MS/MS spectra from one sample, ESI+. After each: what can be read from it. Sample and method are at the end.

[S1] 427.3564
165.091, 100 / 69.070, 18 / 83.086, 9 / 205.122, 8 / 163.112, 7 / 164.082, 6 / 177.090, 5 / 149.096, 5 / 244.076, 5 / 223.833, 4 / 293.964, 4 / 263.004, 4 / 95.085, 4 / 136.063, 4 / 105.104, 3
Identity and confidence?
Ion C29H47O2+, likely [M+H]+ of C29H46O2; structure open. Class: Prenol lipids. RT = 9.6 min.
Candidates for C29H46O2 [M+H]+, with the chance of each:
CC(C)=CCCC(C)=CCCC(C)CCCC1(C)CCc2c(C)c(O)c(C)c(C)c2O1, p=0.49
other, p=0.51

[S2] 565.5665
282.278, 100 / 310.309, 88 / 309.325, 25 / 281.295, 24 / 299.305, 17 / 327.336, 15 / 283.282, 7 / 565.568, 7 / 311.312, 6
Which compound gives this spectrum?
[M+H]+ of C36H72N2O2; probably N-[2-(hexadecanoylamino)ethyl]octadecanamide, CCCCCCCCCCCCCCCCCC(=O)NCCNC(=O)CCCCCCCCCCCCCCC or a near isomer. Class: Fatty Acyls. RT = 9.6 min.
Candidates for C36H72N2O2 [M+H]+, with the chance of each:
N-[2-(hexadecanoylamino)ethyl]octadecanamide, CCCCCCCCCCCCCCCCCC(=O)NCCNC(=O)CCCCCCCCCCCCCCC, p=0.73
other, p=0.27

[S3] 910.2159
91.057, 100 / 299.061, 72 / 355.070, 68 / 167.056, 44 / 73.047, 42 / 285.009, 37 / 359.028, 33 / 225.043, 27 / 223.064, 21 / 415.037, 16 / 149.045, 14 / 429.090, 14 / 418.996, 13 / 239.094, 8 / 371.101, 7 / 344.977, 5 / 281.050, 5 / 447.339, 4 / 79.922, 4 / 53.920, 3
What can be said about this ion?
Likely siloxane background ion. RT = 9.7 min

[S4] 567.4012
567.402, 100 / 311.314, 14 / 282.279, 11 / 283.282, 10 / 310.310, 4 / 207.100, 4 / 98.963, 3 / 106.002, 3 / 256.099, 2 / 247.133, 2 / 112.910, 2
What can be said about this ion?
Composition C34H56NaO5+; not identified further. This ion alone may not settle the call. RT = 9.7 min

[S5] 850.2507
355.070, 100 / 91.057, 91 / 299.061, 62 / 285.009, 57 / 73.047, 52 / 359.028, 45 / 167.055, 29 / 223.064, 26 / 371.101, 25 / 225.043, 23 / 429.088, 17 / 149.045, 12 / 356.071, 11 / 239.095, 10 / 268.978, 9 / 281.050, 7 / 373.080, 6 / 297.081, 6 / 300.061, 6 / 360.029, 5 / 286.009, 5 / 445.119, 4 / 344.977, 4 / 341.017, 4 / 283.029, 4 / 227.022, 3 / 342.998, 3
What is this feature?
Likely siloxane background ion. RT = 9.7 min

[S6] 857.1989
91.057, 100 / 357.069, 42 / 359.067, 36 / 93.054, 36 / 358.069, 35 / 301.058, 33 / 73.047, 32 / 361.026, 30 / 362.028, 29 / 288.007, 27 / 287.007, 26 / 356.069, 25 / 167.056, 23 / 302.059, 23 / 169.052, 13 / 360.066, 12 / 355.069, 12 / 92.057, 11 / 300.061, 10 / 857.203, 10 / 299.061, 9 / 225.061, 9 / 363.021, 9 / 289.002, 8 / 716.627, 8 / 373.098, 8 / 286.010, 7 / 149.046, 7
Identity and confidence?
Low-mass fragments fit 149.046 C6H5N4O+, 93.054 C3H9O3+. No confident formula. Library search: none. RT = 9.7 min

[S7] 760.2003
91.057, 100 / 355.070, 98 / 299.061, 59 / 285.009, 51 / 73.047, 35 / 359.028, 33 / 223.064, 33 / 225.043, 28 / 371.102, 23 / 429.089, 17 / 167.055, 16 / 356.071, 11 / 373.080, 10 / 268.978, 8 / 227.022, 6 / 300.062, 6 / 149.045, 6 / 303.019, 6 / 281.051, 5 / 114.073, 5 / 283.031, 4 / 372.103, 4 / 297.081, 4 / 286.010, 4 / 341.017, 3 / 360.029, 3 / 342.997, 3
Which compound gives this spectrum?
Likely siloxane background ion. RT = 9.7 min

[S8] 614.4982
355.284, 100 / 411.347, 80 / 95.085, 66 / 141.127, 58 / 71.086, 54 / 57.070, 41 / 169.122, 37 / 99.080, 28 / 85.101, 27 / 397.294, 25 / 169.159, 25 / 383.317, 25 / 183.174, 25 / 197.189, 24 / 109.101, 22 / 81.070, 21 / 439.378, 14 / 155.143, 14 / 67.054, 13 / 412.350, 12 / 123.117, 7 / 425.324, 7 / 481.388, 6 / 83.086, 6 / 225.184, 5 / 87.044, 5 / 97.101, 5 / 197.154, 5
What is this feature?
Peaks explained: 411.347 C25H47O4+, 355.284 C21H39O4+. Tentative composition C35H68NO7+. RT = 9.7 min

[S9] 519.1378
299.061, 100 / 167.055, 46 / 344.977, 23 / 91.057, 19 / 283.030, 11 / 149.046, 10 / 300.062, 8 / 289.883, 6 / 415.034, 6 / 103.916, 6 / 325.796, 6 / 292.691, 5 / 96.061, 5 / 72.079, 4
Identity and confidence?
Likely siloxane background ion. RT = 9.8 min

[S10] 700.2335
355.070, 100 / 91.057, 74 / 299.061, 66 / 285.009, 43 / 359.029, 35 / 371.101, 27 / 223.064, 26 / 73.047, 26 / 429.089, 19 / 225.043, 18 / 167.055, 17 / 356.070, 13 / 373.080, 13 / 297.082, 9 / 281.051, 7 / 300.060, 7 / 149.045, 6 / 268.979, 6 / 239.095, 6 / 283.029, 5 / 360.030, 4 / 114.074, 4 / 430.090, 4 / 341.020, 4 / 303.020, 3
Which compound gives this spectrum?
Likely siloxane background ion. RT = 9.9 min

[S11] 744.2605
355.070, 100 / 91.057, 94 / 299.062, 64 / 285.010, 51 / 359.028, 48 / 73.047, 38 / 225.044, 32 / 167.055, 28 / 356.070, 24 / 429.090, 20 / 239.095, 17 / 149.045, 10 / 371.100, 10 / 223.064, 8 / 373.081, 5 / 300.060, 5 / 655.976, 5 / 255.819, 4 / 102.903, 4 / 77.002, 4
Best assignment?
Likely siloxane background ion. RT = 9.9 min

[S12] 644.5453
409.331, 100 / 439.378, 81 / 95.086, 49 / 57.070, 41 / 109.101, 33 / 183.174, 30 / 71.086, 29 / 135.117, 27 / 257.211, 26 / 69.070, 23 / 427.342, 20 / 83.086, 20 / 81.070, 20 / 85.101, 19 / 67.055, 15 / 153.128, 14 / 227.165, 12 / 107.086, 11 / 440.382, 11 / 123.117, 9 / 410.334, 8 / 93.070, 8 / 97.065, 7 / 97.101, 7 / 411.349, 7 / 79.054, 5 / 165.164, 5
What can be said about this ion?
Main product ions: 439.378 C27H51O4+, 109.101 C8H13+, 95.086 C7H11+, 57.070 C4H9+. Composition C37H74NO7+; not identified further. Class: Glycerolipids. RT = 9.9 min

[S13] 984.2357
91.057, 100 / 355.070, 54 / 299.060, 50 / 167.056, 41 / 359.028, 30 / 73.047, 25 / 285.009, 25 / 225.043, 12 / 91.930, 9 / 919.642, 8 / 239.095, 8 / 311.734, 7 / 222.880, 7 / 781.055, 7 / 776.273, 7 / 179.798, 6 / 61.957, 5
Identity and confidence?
Likely siloxane background ion. RT = 9.9 min

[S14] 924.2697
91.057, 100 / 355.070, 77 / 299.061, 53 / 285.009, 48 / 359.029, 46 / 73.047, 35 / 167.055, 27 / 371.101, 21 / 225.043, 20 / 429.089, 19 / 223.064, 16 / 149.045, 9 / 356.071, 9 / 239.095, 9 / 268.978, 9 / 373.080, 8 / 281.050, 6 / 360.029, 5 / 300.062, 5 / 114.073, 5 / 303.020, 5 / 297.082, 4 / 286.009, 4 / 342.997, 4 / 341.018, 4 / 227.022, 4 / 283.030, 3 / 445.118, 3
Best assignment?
Likely siloxane background ion. RT = 9.9 min

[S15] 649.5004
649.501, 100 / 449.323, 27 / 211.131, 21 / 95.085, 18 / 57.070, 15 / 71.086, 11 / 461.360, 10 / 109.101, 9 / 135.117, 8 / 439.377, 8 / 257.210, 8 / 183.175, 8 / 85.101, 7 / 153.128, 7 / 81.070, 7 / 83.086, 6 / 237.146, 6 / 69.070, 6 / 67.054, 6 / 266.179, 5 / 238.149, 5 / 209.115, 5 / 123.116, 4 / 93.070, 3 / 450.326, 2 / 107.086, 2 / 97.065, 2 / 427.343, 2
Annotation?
Peaks explained: 449.323 C25H46NaO5+, 211.131 C10H20NaO3+, 95.085 C7H11+. Tentative composition C37H70NaO7+. RT = 10.0 min

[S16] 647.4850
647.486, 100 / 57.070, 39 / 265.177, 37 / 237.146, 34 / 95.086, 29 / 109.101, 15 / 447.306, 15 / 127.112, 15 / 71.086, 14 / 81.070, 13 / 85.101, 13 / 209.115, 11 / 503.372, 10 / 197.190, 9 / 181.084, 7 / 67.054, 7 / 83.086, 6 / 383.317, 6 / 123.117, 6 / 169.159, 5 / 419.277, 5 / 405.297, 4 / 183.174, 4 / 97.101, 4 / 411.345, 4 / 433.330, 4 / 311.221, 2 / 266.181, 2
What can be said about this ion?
Tentative composition C37H68NaO7+. RT = 10.0 min

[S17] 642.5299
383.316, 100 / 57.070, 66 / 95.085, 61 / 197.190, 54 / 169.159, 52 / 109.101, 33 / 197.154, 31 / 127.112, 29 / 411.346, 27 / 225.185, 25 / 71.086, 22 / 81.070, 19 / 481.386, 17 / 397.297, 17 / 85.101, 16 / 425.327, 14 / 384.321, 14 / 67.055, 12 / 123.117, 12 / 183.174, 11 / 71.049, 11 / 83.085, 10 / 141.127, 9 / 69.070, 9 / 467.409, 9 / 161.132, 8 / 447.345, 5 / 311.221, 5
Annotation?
Tentative composition C37H72NO7+. RT = 10.0 min

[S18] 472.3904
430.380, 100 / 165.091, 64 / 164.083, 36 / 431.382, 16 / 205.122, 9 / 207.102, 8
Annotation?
Losses from the precursor: C2H2O to 430.380. Candidate ion formulas, none certain: C27H55NO3P+ (77% of fragment height); C29H50N3O2+ (67% of fragment height). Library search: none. RT = 10.0 min

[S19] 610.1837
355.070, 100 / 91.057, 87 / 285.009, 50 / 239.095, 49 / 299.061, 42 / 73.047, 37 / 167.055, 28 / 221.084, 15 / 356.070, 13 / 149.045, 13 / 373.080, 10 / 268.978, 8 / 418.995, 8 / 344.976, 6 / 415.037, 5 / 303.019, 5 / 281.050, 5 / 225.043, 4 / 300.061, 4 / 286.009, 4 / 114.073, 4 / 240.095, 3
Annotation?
Likely siloxane background ion. RT = 10.0 min

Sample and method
Species named by the depositors: Homo sapiens
Instrument: Q Exactive
Preparation in this study: Thermo Q Exactive, C18 reversed-phase UHPLC, positive polarity data-dependent LC-MS/MS.
Product: Abbott Total Comfort
Material: baby formula
Method: C18 RP-UHPLC, positive mode, Q Exactive
Data set: FOOD Project - Baby Formula
